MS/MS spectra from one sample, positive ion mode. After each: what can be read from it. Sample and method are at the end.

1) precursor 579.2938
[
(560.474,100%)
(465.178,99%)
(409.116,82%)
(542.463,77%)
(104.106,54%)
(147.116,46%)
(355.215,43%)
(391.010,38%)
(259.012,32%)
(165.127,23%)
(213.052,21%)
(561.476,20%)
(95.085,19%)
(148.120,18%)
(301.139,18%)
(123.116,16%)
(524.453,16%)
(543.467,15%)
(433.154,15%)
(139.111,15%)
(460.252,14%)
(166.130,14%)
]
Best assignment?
Small ions: 165.127 C11H17O+, 147.116 C11H15+, 139.111 C9H15O+, 123.116 C9H15+, 104.106 C5H14NO+, 95.085 C7H11+. No formula scored well. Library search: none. Retention time: 7.3 min.

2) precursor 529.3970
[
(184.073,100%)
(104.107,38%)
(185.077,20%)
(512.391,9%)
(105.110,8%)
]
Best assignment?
Small ions: 104.107 C5H14NO+. Tentative formulas, best first: C25H58N2O7P+ (86% of fragment height). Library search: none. Retention time: 7.7 min.

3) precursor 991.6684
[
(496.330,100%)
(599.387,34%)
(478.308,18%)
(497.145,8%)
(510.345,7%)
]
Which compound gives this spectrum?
Ion formula C48H101N2O14P2+; adduct and structure open. A better scan would help confirm this. Retention time: 7.4 min.
Assigned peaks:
  496.330 C24H52NO5P2+
  510.345 C25H54NO5P2+

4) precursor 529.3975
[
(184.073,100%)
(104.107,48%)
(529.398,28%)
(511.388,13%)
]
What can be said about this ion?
Losses from the precursor: H2O to 511.388. Small ions: 104.107 C5H14NO+. Tentative formulas, best first: C25H58N2O7P+ (96% of fragment height). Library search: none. Retention time: 7.8 min.

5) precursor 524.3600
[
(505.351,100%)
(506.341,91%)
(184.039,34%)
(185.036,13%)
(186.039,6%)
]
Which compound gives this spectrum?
Best ion formula, uncertain: C26H53NO7P+. What was isolated is the M+2 isotope of that ion. Retention time: 7.7 min.

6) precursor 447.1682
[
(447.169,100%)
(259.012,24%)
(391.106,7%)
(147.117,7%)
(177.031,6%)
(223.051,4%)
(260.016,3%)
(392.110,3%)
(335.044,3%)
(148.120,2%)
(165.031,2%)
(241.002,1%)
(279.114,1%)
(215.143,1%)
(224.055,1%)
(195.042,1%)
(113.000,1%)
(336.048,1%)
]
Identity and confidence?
Losses from the precursor: C4H8 to 391.106. Small ions: 147.117 C11H15+. No formula scored well. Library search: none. Retention time: 6.7 min.

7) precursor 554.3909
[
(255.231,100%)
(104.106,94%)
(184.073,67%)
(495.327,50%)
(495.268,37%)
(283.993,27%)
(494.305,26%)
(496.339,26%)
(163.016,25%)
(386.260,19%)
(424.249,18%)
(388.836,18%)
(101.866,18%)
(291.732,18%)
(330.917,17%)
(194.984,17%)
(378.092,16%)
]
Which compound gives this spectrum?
Best ion formula, uncertain: C26H57N3O7P+. A better scan would help confirm this. Retention time: 7.6 min.
Assigned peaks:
  104.106 C5H14NO+
  184.073 C5H15NO4P+
  255.231 C16H31O2+
  496.339 C24H51NO7P+

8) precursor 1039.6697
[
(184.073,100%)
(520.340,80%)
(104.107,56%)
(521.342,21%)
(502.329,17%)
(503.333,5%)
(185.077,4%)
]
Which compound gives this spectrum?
Best ion formula, uncertain: C52H101N2O14P2+. Likely class: Glycerophospholipids. Retention time: 6.8 min.
Assigned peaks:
  104.107 C5H14NO+
  184.073 C5H15NO4P+

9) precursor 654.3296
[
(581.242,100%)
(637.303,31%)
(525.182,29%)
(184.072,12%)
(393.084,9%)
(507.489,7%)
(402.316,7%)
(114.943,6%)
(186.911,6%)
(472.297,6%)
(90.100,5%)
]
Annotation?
Best ion formula, uncertain: C33H54NO8P2+. Retention time: 7.9 min.
Assigned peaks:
  184.072 C5H15NO4P+
  393.084 C15H23O8P2+
  472.297 C28H43NO3P+
  581.242 C29H43O8P2+
  637.303 C33H51O8P2+
Candidates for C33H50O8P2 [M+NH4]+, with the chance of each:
  CC(C)(C)c1ccc(OP2(=O)OCC3(CO2)COP(=O)(Oc2ccc(C(C)(C)C)cc2C(C)(C)C)OC3)c(C(C)(C)C)c1: 0.33
  not listed: 0.67

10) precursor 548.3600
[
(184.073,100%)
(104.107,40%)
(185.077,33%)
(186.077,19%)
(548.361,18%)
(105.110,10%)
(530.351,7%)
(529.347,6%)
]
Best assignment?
A weak lead: LPC 20:3, C28H52NO7P, [M+H]+. What was isolated is the M+2 isotope of that ion. Retention time: 7.2 min.

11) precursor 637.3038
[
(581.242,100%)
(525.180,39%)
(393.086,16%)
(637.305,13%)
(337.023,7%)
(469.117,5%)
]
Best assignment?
Best ion formula, uncertain: C33H51O8P2+. This ion alone may not settle the call. Retention time: 7.8 min.
Assigned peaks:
  337.023 C11H15O8P2+
  393.086 C15H23O8P2+
  469.117 C21H27O8P2+
  525.180 C25H35O8P2+
  581.242 C29H43O8P2+
  637.305 C33H51O8P2+ (precursor)

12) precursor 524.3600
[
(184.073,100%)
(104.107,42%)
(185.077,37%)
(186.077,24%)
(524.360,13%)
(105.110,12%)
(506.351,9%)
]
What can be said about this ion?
Best ion formula, uncertain: C26H53NO7P+. Likely class: Glycerophospholipids. What was isolated is the M+2 isotope of that ion. Retention time: 7.7 min.

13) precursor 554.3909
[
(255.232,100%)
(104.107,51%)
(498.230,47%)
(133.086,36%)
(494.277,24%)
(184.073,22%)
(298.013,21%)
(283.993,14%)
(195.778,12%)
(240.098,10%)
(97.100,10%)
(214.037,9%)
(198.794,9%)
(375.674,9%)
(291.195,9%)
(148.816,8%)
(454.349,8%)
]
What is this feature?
Best ion formula, uncertain: C26H57N3O7P+. A better scan would help confirm this. Retention time: 7.2 min.
Assigned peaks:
  97.100 C7H13+
  104.107 C5H14NO+
  184.073 C5H15NO4P+
  214.037 C7H9N3O3P+
  240.098 C10H14N3O4+
  255.232 C16H31O2+
  291.195 C18H27O3+

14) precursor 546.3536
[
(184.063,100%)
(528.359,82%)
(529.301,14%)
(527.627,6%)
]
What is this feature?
Ion formula C28H53NO7P+; adduct and structure open. Likely class: Glycerophospholipids. A better scan would help confirm this. Retention time: 7.0 min.

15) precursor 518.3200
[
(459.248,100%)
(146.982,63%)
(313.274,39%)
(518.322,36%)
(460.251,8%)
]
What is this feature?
A weak lead: LPC 16:0, C24H50NO7P, [M+Na]+. Retention time: 7.1 min.
Assigned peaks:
  146.982 C2H5NaO4P+
  313.274 C19H37O3+
  459.248 C21H41NaO7P+
  518.322 C24H50NNaO7P+ (precursor)

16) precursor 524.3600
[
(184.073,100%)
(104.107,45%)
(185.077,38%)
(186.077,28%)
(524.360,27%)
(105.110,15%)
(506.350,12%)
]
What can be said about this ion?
Ion formula C26H53NO7P+; adduct and structure open. Likely class: Glycerophospholipids. What was isolated is the M+2 isotope of that ion. Retention time: 7.8 min.

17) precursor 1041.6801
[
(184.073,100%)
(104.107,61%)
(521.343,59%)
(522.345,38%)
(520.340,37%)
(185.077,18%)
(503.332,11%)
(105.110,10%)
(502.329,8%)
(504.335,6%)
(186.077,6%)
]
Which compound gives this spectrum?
Best ion formula, uncertain: C52H101N2O14P2+. What was isolated is the M+2 isotope of that ion. Retention time: 6.8 min.

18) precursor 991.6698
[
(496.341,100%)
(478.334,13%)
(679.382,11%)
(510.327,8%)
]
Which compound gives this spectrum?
A weak lead: LPC 16:0, C24H50NO7P, [2M+H]+. This ion alone may not settle the call. Retention time: 7.3 min.

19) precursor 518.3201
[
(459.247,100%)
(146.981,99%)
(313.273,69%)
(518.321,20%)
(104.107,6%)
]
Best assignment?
A weak lead: LPC 16:0, C24H50NO7P, [M+Na]+. Retention time: 7.3 min.
Assigned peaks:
  104.107 C5H14NO+
  146.981 C2H5NaO4P+
  313.273 C19H37O3+
  459.247 C21H41NaO7P+
  518.321 C24H50NNaO7P+ (precursor)

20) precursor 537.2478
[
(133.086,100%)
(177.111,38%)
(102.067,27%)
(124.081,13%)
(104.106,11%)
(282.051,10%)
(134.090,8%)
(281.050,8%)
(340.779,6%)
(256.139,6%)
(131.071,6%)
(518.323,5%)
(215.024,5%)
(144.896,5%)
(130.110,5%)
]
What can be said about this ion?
Small ions: 133.086 C6H13O3+, 104.106 C5H14NO+. No formula scored well. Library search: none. Retention time: 6.6 min.

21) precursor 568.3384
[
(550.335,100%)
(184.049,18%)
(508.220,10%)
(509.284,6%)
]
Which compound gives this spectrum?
Ion formula C30H51NO7P+; adduct and structure open. A better scan would help confirm this. Retention time: 6.6 min.

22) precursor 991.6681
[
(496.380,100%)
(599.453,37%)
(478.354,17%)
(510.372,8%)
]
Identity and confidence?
Ion formula C48H101N2O14P2+; adduct and structure open. A better scan would help confirm this. Retention time: 7.6 min.
Assigned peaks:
  510.372 C36H48NO+

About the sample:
Acquired on: LTQ Velos ETD
Preparation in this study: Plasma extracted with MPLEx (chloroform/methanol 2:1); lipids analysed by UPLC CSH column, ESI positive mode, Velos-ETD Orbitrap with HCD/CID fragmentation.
Method: LC-MS/MS lipidomics, positive mode
Run type: pooled QC
Title: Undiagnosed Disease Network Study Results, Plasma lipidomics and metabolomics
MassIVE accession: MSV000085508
